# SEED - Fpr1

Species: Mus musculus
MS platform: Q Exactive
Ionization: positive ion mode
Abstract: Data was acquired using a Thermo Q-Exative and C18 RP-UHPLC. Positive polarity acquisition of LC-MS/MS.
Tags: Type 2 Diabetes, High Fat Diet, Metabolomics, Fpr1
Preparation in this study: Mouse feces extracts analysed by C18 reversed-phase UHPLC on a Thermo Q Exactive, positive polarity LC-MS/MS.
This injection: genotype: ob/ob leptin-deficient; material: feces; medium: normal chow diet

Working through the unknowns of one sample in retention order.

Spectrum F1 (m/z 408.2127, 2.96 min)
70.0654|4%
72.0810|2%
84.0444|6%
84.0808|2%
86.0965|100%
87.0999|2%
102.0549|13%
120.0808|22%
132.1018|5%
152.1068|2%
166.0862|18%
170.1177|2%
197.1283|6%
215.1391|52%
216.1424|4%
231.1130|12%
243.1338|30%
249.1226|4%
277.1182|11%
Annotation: [M+H]+ of C20H29N3O6; a weak lead is Ile-Glu-Phe, CCC(C)C(N)C(=O)NC(CCC(=O)O)C(=O)NC(Cc1ccccc1)C(=O)O or something close to it. Estimated probability 0.53.
Candidates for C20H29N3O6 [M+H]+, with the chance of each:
- 0.34 Ile-Glu-Phe, CCC(C)C(N)C(=O)NC(CCC(=O)O)C(=O)NC(Cc1ccccc1)C(=O)O
- 0.09 Leu-Glu-Phe, CC(C)CC(N)C(=O)NC(CCC(=O)O)C(=O)NC(Cc1ccccc1)C(=O)O
- 0.04 Glu-Ile-Phe, CCC(C)C(NC(=O)C(N)CCC(=O)O)C(=O)NC(Cc1ccccc1)C(=O)O
- 0.53 none of these
Annotated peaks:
- m/z 277.1182 C14H17N2O4+
- m/z 243.1338 C11H19N2O4+
- m/z 231.1130 C13H15N2O2+
- m/z 215.1391 C10H19N2O3+
- m/z 197.1283 C10H17N2O2+
- m/z 166.0862 C9H12NO2+
- m/z 132.1018 C6H14NO2+
- m/z 120.0808 C8H10N+
- m/z 102.0549 C4H8NO2+
- m/z 86.0965 C5H12N+
- m/z 84.0444 C4H6NO+
- m/z 70.0654 C4H8N+

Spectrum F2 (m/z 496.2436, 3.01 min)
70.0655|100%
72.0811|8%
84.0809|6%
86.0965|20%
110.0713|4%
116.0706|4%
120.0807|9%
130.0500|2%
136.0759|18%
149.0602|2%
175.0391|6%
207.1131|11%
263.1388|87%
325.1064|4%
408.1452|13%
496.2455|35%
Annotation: Ion formula probably C27H34N3O6+. This scan alone may not settle the call. Estimated probability 0.87.
Annotated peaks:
- m/z 496.2455 C27H34N3O6+ precursor
- m/z 408.1452 C23H22NO6+ (C4H12N2 lost)
- m/z 263.1388 C14H19N2O3+
- m/z 207.1131 C11H15N2O2+
- m/z 175.0391 C10H7O3+
- m/z 136.0759 C8H10NO+
- m/z 120.0807 C8H10N+
- m/z 116.0706 C5H10NO2+
- m/z 110.0713 C5H8N3+
- m/z 86.0965 C5H12N+
- m/z 84.0809 C5H10N+
- m/z 72.0811 C4H10N+
- m/z 70.0655 C4H8N+

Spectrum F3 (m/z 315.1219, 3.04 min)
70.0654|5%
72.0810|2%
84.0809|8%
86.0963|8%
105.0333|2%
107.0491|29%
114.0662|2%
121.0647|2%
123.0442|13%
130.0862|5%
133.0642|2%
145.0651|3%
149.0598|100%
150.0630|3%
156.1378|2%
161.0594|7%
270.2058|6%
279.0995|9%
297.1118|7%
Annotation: Ion C18H19O5+, likely [M+H]+ of C18H18O5; structure open. Likely class: Furanoid lignans. Estimated probability 0.96.
Candidates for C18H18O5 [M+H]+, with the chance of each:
- 0.23 4-Hydroxyenterolactone, O=C1OCC(Cc2cccc(O)c2)C1Cc1ccc(O)c(O)c1
- 0.20 4'-Hydroxyenterolactone, O=C1OCC(Cc2ccc(O)c(O)c2)C1Cc1cccc(O)c1
- 0.06 5-Hydroxyenterolactone, O=C1OCC(Cc2cccc(O)c2)C1Cc1cc(O)cc(O)c1
- 0.05 2'-Hydroxyenterolactone, O=C1OCC(Cc2cccc(O)c2O)C1Cc1cccc(O)c1
- 0.46 none of these
Annotated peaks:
- m/z 297.1118 C18H17O4+ (H2O lost)
- m/z 161.0594 C10H9O2+
- m/z 149.0598 C9H9O2+
- m/z 123.0442 C7H7O2+
- m/z 107.0491 C7H7O+

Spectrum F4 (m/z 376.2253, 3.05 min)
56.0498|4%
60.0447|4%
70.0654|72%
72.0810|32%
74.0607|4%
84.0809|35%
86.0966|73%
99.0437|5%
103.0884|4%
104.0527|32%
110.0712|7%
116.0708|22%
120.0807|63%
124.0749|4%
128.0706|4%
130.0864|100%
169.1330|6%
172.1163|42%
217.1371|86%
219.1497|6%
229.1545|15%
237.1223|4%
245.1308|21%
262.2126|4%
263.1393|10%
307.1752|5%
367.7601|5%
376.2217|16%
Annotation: Ion C17H34N3O4S+, likely [M+H]+ of C17H33N3O4S; structure open. This scan alone may not settle the call. Estimated probability 0.79.
Annotated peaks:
- m/z 262.2126 C12H28N3O3+
- m/z 245.1308 C11H21N2O2S+
- m/z 229.1545 C11H21N2O3+
- m/z 217.1371 C10H21N2OS+
- m/z 172.1163 C9H18NS+
- m/z 169.1330 C9H17N2O+
- m/z 130.0864 C6H12NO2+
- m/z 124.0749 C7H10NO+
- m/z 120.0807 C8H10N+
- m/z 116.0708 C5H10NO2+
- m/z 110.0712 C5H8N3+
- m/z 104.0527 C4H10NS+
- m/z 99.0437 C5H7O2+
- m/z 86.0966 C5H12N+
- m/z 84.0809 C5H10N+
- m/z 74.0607 C3H8NO+
- m/z 72.0810 C4H10N+
- m/z 70.0654 C4H8N+
- m/z 60.0447 C2H6NO+
- m/z 56.0498 C3H6N+

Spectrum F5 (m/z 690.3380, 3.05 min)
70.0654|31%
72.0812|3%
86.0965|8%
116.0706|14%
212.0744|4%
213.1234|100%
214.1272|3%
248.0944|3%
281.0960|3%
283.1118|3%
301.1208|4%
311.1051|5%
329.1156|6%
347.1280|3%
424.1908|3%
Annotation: Ion C30H52N5O11S+, likely [M+H]+ of C30H51N5O11S; structure open. Estimated probability 0.89.
Candidates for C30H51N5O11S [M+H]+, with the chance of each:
- 0.20 CSCCC(NCC(=O)C(O)C(O)C(O)CO)C(=O)NC(C)C(=O)NC(CC(C)C)C(=O)N1CCCC1C(=O)N1CCCC1C(=O)O (in silico)
- 0.80 none of these
Annotated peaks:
- m/z 329.1156 C14H21N2O5S+
- m/z 213.1234 C10H17N2O3+
- m/z 116.0706 C5H10NO2+
- m/z 86.0965 C5H12N+
- m/z 70.0654 C4H8N+

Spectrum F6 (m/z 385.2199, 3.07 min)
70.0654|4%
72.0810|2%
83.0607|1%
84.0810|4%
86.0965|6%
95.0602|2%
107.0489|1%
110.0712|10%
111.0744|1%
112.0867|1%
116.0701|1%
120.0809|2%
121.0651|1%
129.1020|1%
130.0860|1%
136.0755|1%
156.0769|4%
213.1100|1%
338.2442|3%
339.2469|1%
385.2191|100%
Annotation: Low-mass fragments fit 156.0769 C6H10N3O2+, 136.0755 C8H10NO+, 130.0860 C6H12NO2+, 129.1020 C6H13N2O+, 121.0651 C8H9O+, 120.0809 C8H10N+, 116.0701 C5H10NO2+, 112.0867 C5H10N3+, 110.0712 C5H8N3+, 95.0602 C5H7N2+, 86.0965 C5H12N+, 84.0810 C5H10N+, 83.0607 C4H7N2+, 72.0810 C4H10N+, 70.0654 C4H8N+. Often a marker: 120.0809 (phenylalanine immonium), 110.0712 (histidine immonium), 86.0965 (leucine or isoleucine immonium); isomers are possible.

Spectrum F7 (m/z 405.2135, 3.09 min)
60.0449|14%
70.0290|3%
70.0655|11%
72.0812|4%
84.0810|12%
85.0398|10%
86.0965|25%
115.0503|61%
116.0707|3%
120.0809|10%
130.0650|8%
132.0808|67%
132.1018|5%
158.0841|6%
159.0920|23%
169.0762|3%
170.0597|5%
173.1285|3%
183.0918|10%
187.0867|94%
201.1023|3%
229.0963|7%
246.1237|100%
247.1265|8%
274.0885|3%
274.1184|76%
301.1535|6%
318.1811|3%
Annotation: [M+H]+ of C20H28N4O5; a weak lead is CCC(C)C(NC(=O)C(Cc1c[nH]c2ccccc12)NC(=O)C(N)CO)C(=O)O or something close to it. Likely class: Carboxylic acids and derivatives. Estimated probability 0.52.
Candidates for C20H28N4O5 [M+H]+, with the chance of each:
- 0.14 CCC(C)C(NC(=O)C(Cc1c[nH]c2ccccc12)NC(=O)C(N)CO)C(=O)O
- 0.10 CC(C)CC(NC(=O)C(Cc1c[nH]c2ccccc12)NC(=O)C(N)CO)C(=O)O
- 0.76 none of these
Annotated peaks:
- m/z 301.1535 C17H21N2O3+
- m/z 274.1184 C14H16N3O3+
- m/z 246.1237 C13H16N3O2+
- m/z 229.0963 C13H13N2O2+
- m/z 187.0867 C11H11N2O+
- m/z 183.0918 C12H11N2+
- m/z 170.0597 C11H8NO+
- m/z 159.0920 C10H11N2+
- m/z 132.1018 C6H14NO2+
- m/z 132.0808 C9H10N+
- m/z 130.0650 C9H8N+
- m/z 120.0809 C8H10N+
- m/z 115.0503 C4H7N2O2+
- m/z 86.0965 C5H12N+
- m/z 85.0398 C3H5N2O+
- m/z 84.0810 C5H10N+
- m/z 72.0812 C4H10N+
- m/z 70.0655 C4H8N+
- m/z 60.0449 C2H6NO+

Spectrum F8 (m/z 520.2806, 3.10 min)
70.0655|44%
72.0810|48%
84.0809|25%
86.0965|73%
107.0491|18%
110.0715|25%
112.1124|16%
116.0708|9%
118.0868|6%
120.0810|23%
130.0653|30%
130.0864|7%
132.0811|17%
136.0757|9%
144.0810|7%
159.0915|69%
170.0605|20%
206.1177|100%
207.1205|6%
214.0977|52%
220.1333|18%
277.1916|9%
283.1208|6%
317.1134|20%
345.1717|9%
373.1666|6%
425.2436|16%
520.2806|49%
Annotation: Candidate ion formulas, none certain: C30H38N3O5+ (score 0.21, explains 100%). Low-mass fragments fit 159.0915 C10H11N2+, 144.0810 C10H10N+, 136.0757 C8H10NO+, 132.0811 C9H10N+, 130.0864 C6H12NO2+, 130.0653 C9H8N+, 120.0810 C8H10N+, 118.0868 C5H12NO2+, 116.0708 C5H10NO2+, 112.1124 C7H14N+, 110.0715 C5H8N3+, 107.0491 C7H7O+, 86.0965 C5H12N+, 84.0809 C5H10N+, 72.0810 C4H10N+, 70.0655 C4H8N+. Often a marker: 159.0915 (tryptophan immonium), 130.0653 (indole methylene), 120.0810 (phenylalanine immonium); isomers are possible.

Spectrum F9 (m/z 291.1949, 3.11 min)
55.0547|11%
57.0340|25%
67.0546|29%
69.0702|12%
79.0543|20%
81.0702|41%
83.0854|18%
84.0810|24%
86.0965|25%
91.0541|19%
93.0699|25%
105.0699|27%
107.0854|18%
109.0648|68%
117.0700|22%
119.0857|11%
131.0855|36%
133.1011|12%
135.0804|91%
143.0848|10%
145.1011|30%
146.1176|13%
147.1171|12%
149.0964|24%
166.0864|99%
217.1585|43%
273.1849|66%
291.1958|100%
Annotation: Precursor loses H2O to 273.1849. Low-mass fragments fit 149.0964 C10H13O+, 147.1171 C11H15+, 145.1011 C11H13+, 135.0804 C9H11O+, 133.1011 C10H13+, 131.0855 C10H11+, 119.0857 C9H11+, 117.0700 C9H9+, 109.0648 C7H9O+, 107.0854 C8H11+, 105.0699 C8H9+, 93.0699 C7H9+, 91.0541 C7H7+, 86.0965 C5H12N+, 84.0810 C5H10N+, 83.0854 C6H11+, 81.0702 C6H9+, 79.0543 C6H7+, 69.0702 C5H9+, 67.0546 C5H7+, 57.0340 C3H5O+, 55.0547 C4H7+. Often a marker: 91.0541 (benzyl or tropylium), 86.0965 (leucine or isoleucine immonium), 84.0810 (lysine or pipecolate immonium); isomers are possible.

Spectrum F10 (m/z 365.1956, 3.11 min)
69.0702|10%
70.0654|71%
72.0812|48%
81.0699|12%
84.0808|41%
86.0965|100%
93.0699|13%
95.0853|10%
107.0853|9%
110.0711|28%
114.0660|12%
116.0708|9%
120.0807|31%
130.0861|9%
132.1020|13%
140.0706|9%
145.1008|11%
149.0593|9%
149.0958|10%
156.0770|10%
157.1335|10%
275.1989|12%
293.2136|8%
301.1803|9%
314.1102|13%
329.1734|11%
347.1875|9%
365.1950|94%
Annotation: Low-mass fragments fit 157.1335 C8H17N2O+, 156.0770 C6H10N3O2+, 149.0958 C10H13O+, 145.1008 C11H13+, 140.0706 C7H10NO2+, 132.1020 C6H14NO2+, 130.0861 C6H12NO2+, 120.0807 C8H10N+, 116.0708 C5H10NO2+, 114.0660 C4H8N3O+, 110.0711 C5H8N3+, 107.0853 C8H11+, 95.0853 C7H11+, 93.0699 C7H9+, 86.0965 C5H12N+, 84.0808 C5H10N+, 81.0699 C6H9+, 72.0812 C4H10N+, 70.0654 C4H8N+, 69.0702 C5H9+. Often a marker: 120.0807 (phenylalanine immonium), 110.0711 (histidine immonium), 86.0965 (leucine or isoleucine immonium); isomers are possible.

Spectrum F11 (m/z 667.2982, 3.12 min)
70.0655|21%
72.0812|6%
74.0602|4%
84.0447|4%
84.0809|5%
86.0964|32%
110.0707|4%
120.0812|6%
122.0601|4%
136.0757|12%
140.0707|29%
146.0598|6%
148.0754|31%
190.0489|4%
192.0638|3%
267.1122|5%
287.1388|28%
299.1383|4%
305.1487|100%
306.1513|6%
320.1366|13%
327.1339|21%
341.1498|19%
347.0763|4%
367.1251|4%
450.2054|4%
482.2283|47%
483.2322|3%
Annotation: Ion C34H43N4O10+, likely [M+H]+ of C34H42N4O10; structure open. Estimated probability 0.74.
Candidates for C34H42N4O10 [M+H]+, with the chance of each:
- 0.07 COC(=O)C1C(=O)c2c([nH]c(CC3NC(=O)C(C)=C3CCO)c2C)C1c1[nH]c(CC2NC(=O)C(C(O)CO)=C2C)c(C)c1CCC(=O)O (in silico)
- 0.03 Cc1c(C=O)[nH]c(Cc2[nH]c3c(c2C)C(=O)C(C(=O)O)C3c2[nH]c(CC3NC(=O)C(C(O)CO)C3C)c(C)c2CCC(=O)O)c1CCO (in silico)
- 0.90 none of these
Annotated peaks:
- m/z 482.2283 C26H32N3O6+
- m/z 367.1251 C15H19N4O7+
- m/z 341.1498 C19H21N2O4+
- m/z 327.1339 C18H19N2O4+
- m/z 320.1366 C16H20N2O5+•
- m/z 305.1487 C16H21N2O4+
- m/z 299.1383 C17H19N2O3+
- m/z 287.1388 C16H19N2O3+
- m/z 267.1122 C16H15N2O2+
- m/z 148.0754 C9H10NO+
- m/z 146.0598 C9H8NO+
- m/z 140.0707 C7H10NO2+
- m/z 136.0757 C8H10NO+
- m/z 122.0601 C7H8NO+
- m/z 120.0812 C8H10N+
- m/z 110.0707 C5H8N3+
- m/z 86.0964 C5H12N+
- m/z 84.0809 C5H10N+
- m/z 72.0812 C4H10N+
- m/z 70.0655 C4H8N+

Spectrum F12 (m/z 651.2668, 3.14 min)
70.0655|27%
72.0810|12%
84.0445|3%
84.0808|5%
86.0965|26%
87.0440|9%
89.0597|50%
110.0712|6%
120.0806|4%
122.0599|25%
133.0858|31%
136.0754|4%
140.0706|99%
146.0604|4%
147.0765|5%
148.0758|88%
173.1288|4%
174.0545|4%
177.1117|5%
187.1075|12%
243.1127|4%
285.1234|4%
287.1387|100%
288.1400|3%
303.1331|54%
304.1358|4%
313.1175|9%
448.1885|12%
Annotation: Ion formula probably C33H39N4O10+. Estimated probability 0.54.
Annotated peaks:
- m/z 313.1175 C17H17N2O4+
- m/z 303.1331 C16H19N2O4+
- m/z 287.1387 C16H19N2O3+
- m/z 285.1234 C16H17N2O3+
- m/z 243.1127 C14H15N2O2+
- m/z 187.1075 C8H15N2O3+
- m/z 177.1117 C8H17O4+
- m/z 174.0545 C10H8NO2+
- m/z 173.1288 C8H17N2O2+
- m/z 148.0758 C9H10NO+
- m/z 147.0765 C5H11N2O3+
- m/z 140.0706 C7H10NO2+
- m/z 136.0754 C8H10NO+
- m/z 133.0858 C6H13O3+
- m/z 122.0599 C7H8NO+
- m/z 110.0712 C5H8N3+
- m/z 89.0597 C4H9O2+
- m/z 87.0440 C4H7O2+
- m/z 86.0965 C5H12N+
- m/z 84.0808 C5H10N+
- m/z 72.0810 C4H10N+
- m/z 70.0655 C4H8N+

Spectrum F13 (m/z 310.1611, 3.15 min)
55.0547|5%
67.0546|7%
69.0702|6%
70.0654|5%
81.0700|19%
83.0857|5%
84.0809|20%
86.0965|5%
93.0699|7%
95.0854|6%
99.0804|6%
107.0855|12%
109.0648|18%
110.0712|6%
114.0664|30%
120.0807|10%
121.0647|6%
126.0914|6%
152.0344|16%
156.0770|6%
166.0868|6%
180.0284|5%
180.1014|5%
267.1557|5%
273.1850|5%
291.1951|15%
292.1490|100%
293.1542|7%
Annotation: Ion formula probably C14H25NNaO5+. This ion alone may not settle the call.

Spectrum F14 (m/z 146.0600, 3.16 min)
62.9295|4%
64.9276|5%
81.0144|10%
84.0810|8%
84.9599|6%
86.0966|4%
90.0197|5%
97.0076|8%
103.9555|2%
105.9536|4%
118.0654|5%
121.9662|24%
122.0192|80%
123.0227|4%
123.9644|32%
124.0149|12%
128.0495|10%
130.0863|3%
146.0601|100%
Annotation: Ion formula probably C9H8NO+. Some main peaks are unassigned, so the spectrum may be mixed.

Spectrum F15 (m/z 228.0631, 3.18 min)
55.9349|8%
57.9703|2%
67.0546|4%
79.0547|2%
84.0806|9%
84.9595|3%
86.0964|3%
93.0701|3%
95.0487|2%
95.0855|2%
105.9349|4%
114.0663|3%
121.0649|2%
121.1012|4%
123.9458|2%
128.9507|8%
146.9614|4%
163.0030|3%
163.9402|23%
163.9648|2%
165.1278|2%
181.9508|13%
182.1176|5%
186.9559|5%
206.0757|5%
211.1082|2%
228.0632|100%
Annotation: Reads as inorganic or metal-containing ion. Estimated probability 0.80.

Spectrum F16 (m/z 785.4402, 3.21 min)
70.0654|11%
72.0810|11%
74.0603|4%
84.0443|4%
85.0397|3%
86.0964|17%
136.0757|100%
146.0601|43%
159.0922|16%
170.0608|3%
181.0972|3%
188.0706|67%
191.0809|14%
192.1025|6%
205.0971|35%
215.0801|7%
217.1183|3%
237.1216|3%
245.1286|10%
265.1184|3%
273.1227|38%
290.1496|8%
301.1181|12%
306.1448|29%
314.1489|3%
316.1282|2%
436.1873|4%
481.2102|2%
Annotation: Low-mass fragments fit 159.0922 C10H11N2+, 136.0757 C8H10NO+, 86.0964 C5H12N+, 72.0810 C4H10N+, 70.0654 C4H8N+. Often a marker: 159.0922 (tryptophan immonium), 136.0757 (tyrosine immonium), 86.0964 (leucine or isoleucine immonium); isomers are possible.

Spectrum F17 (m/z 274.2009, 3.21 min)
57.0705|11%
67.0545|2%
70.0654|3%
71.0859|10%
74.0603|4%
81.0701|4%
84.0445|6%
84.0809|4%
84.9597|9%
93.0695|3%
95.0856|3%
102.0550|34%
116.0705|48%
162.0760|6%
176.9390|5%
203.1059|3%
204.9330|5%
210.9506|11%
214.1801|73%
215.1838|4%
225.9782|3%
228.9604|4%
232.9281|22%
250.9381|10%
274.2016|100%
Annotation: Ion C14H28NO4+, likely [M+H]+ of C14H27NO4; structure open. Likely class: Carboxylic acids and derivatives. Estimated probability 0.85.
Annotated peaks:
- m/z 274.2016 C14H28NO4+ precursor
- m/z 214.1801 C12H24NO2+ (C2H4O2 lost)
- m/z 162.0760 C6H12NO4+
- m/z 116.0705 C5H10NO2+
- m/z 102.0550 C4H8NO2+
- m/z 95.0856 C7H11+
- m/z 84.0809 C5H10N+
- m/z 84.0445 C4H6NO+
- m/z 81.0701 C6H9+
- m/z 74.0603 C3H8NO+
- m/z 71.0859 C5H11+
- m/z 70.0654 C4H8N+
- m/z 57.0705 C4H9+

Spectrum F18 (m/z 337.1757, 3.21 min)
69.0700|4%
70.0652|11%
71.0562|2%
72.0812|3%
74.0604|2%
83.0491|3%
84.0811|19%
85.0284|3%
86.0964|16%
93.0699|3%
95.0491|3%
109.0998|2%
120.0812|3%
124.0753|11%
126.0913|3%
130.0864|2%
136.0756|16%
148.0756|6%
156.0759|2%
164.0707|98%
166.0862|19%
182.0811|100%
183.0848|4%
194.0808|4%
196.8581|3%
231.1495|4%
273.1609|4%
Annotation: Ion C17H25N2O5+, likely [M+H]+ of C17H24N2O5; structure open. This scan alone may not settle the call. Estimated probability 0.76.
Annotated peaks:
- m/z 182.0811 C9H12NO3+
- m/z 166.0862 C9H12NO2+
- m/z 164.0707 C9H10NO2+
- m/z 148.0756 C9H10NO+
- m/z 136.0756 C8H10NO+
- m/z 124.0753 C7H10NO+
- m/z 86.0964 C5H12N+
- m/z 84.0811 C5H10N+
- m/z 70.0652 C4H8N+

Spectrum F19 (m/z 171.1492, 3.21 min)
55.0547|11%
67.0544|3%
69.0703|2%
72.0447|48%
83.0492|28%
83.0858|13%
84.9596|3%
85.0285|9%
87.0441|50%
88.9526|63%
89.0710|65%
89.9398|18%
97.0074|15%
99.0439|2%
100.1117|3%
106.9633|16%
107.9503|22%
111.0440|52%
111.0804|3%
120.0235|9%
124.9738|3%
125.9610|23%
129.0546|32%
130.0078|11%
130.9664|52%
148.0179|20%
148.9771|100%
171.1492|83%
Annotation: Ion C9H19N2O+, likely [M+H]+ of C9H18N2O; structure open. Some main peaks are unassigned, so the spectrum may be mixed.
